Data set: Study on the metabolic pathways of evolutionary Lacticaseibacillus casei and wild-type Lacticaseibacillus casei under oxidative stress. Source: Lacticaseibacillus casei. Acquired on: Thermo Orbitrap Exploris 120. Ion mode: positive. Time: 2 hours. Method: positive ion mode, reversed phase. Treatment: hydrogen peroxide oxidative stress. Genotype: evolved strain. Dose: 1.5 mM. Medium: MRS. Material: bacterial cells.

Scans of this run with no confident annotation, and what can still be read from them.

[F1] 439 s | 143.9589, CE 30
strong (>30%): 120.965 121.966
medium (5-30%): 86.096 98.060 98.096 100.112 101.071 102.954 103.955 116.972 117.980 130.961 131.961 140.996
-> No confident match or formula.

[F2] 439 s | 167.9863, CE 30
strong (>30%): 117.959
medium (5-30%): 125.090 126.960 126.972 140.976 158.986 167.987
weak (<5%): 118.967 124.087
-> Likely inorganic or metal-containing ion. Confidence 0.80.

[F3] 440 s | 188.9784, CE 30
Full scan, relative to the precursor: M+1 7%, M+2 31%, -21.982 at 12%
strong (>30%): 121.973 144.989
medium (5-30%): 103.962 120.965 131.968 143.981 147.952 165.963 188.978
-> Likely inorganic or metal-containing ion. Confidence 0.80.

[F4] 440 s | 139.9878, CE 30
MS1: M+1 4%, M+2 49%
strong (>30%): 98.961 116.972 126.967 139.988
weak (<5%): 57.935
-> Likely inorganic or metal-containing ion. Confidence 0.80.

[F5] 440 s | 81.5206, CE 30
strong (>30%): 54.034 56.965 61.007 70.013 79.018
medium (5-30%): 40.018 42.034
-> Not annotated.

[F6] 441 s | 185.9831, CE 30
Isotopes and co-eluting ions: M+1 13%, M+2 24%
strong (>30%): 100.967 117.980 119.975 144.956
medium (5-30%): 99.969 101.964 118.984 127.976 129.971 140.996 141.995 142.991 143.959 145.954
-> Likely inorganic or metal-containing ion. Confidence 0.65.

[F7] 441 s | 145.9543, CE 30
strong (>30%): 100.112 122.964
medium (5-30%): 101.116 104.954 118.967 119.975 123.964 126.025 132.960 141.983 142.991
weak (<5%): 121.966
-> Likely metal adduct ion. Confidence 0.68.

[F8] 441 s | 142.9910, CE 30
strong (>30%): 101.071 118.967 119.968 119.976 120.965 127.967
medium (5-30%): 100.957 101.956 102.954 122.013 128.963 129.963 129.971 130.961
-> Likely inorganic or metal-containing ion. Confidence 0.80.
